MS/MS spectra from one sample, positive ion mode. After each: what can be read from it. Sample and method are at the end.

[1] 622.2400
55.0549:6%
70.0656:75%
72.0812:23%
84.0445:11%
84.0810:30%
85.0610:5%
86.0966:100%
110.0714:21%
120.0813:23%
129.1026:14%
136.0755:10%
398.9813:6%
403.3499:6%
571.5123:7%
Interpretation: Low-mass fragments fit 129.1026 C6H13N2O+, 120.0813 C8H10N+, 110.0714 C5H8N3+, 86.0966 C5H12N+, 84.0810 C5H10N+, 84.0445 C4H6NO+, 72.0812 C4H10N+, 70.0656 C4H8N+, 55.0549 C4H7+. Often a marker: 120.0813 (phenylalanine immonium), 110.0714 (histidine immonium), 86.0966 (leucine or isoleucine immonium); isomers are possible. Formula candidates: C32H36N3O10+, score 0.09. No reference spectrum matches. tR 224 s.

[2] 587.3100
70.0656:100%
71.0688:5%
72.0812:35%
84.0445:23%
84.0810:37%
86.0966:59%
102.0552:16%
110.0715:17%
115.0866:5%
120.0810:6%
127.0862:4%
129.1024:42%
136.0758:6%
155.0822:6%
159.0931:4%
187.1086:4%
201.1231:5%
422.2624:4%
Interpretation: Low-mass fragments fit 155.0822 C7H11N2O2+, 136.0758 C8H10NO+, 129.1024 C6H13N2O+, 120.0810 C8H10N+, 110.0715 C5H8N3+, 102.0552 C4H8NO2+, 86.0966 C5H12N+, 84.0810 C5H10N+, 84.0445 C4H6NO+, 72.0812 C4H10N+, 70.0656 C4H8N+. Often a marker: 110.0715 (histidine immonium), 86.0966 (leucine or isoleucine immonium), 84.0810 (lysine or pipecolate immonium); isomers are possible. No confident formula. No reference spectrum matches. tR 182 s.

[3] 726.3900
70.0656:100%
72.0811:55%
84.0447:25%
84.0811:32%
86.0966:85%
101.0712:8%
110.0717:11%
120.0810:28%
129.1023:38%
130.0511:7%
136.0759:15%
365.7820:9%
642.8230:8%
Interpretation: Low-mass fragments fit 136.0759 C8H10NO+, 129.1023 C6H13N2O+, 120.0810 C8H10N+, 101.0712 C4H9N2O+, 86.0966 C5H12N+, 84.0811 C5H10N+, 84.0447 C4H6NO+, 72.0811 C4H10N+, 70.0656 C4H8N+. Often a marker: 136.0759 (tyrosine immonium), 120.0810 (phenylalanine immonium), 86.0966 (leucine or isoleucine immonium); isomers are possible. No confident formula. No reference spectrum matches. tR 215 s.

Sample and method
Sample origin: Mus musculus
Acquired on: Q Exactive
Extract: methanol-water (1:1)
Method: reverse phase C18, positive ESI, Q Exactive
Material: duodenum
Dataset: ABX 3D Mouse Plates 1-16
Repository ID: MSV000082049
